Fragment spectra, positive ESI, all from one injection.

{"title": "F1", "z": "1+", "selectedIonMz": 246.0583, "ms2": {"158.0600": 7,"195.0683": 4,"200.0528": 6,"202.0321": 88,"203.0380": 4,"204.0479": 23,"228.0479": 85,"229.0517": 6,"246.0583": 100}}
C13H12NO2S+; most likely C13H11NO2S as [M+H]+. No structure assigned. Confidence 0.86. Elutes at 4.2 min.
Assigned peaks: m/z 246.0583 C13H12NO2S+ precursor | m/z 228.0479 C13H10NOS+ (H2O lost) | m/z 204.0479 C11H10NOS+ (C2H2O lost) | m/z 202.0321 C11H8NOS+ (C2H4O lost) | m/z 200.0528 C12H10NS+ (CH2O2 lost) | m/z 158.0600 C10H8NO+ (C3H4OS lost)

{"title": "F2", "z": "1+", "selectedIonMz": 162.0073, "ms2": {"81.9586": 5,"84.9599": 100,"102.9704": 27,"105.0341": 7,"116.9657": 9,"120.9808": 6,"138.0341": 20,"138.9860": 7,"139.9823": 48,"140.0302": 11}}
Likely inorganic or metal-containing ion. Confidence 0.80. Elutes at 4.2 min.

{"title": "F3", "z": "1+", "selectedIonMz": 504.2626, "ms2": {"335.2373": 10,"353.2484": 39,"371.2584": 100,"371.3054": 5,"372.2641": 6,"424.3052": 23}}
Ion formula probably C24H42NO8S+. Elutes at 4.2 min.

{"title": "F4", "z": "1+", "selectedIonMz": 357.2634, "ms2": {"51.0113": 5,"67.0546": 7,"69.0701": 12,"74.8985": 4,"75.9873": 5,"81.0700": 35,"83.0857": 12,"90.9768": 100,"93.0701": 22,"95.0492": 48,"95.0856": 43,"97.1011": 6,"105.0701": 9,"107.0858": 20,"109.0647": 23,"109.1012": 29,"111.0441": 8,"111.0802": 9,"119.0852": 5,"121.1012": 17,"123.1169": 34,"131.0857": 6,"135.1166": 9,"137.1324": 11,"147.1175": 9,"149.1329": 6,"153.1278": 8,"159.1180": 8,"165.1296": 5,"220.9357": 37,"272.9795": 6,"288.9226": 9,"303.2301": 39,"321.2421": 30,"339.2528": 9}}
C20H37O5+; most likely C20H36O5 as [M+H]+. No structure assigned. Confidence 0.78. Elutes at 4.2 min.
Assigned peaks: m/z 339.2528 C20H35O4+ (H2O lost) | m/z 321.2421 C20H33O3+ (2 H2O lost) | m/z 153.1278 C10H17O+ | m/z 149.1329 C11H17+ | m/z 147.1175 C11H15+ | m/z 137.1324 C10H17+ | m/z 135.1166 C10H15+ | m/z 131.0857 C10H11+ | m/z 123.1169 C9H15+ | m/z 121.1012 C9H13+ | m/z 119.0852 C9H11+ | m/z 111.0802 C7H11O+ | m/z 111.0441 C6H7O2+ | m/z 109.1012 C8H13+ | m/z 109.0647 C7H9O+ | m/z 107.0858 C8H11+ | m/z 105.0701 C8H9+ | m/z 97.1011 C7H13+ | m/z 95.0856 C7H11+ | m/z 95.0492 C6H7O+ | m/z 93.0701 C7H9+ | m/z 83.0857 C6H11+ | m/z 81.0700 C6H9+ | m/z 69.0701 C5H9+ | m/z 67.0546 C5H7+

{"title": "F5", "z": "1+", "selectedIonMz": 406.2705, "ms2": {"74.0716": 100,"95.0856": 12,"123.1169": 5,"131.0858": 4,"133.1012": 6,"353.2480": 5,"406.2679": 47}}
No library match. Candidate ion formulas, none certain: C22H36N3O4+ (score 0.23, explains 97%). Small ions: 133.1012 C10H13+, 123.1169 C9H15+, 95.0856 C7H11+, 74.0716 C2H8N3+. Elutes at 4.2 min.

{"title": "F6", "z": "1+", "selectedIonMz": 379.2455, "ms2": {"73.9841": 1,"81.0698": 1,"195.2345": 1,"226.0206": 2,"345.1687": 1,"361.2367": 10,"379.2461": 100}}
Ion formula probably C20H36NaO5+. Confidence 0.79. Elutes at 4.2 min.
Assigned peaks: m/z 379.2461 C20H36NaO5+ precursor | m/z 361.2367 C20H34NaO4+ (H2O lost) | m/z 81.0698 C6H9+

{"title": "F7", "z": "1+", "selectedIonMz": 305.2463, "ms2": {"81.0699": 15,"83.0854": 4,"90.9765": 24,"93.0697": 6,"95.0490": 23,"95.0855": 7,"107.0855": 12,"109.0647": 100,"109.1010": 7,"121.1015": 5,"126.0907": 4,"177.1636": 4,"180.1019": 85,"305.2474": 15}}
Ion formula probably C20H33O2+. Confidence 0.85. Elutes at 4.3 min.
Assigned peaks: m/z 305.2474 C20H33O2+ precursor | m/z 177.1636 C13H21+ | m/z 121.1015 C9H13+ | m/z 109.1010 C8H13+ | m/z 109.0647 C7H9O+ | m/z 107.0855 C8H11+ | m/z 95.0855 C7H11+ | m/z 95.0490 C6H7O+ | m/z 93.0697 C7H9+ | m/z 83.0854 C6H11+ | m/z 81.0699 C6H9+

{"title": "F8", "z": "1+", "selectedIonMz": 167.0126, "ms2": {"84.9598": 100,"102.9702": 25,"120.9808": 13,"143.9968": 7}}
Likely inorganic or metal-containing ion. Confidence 0.80. Elutes at 4.3 min.
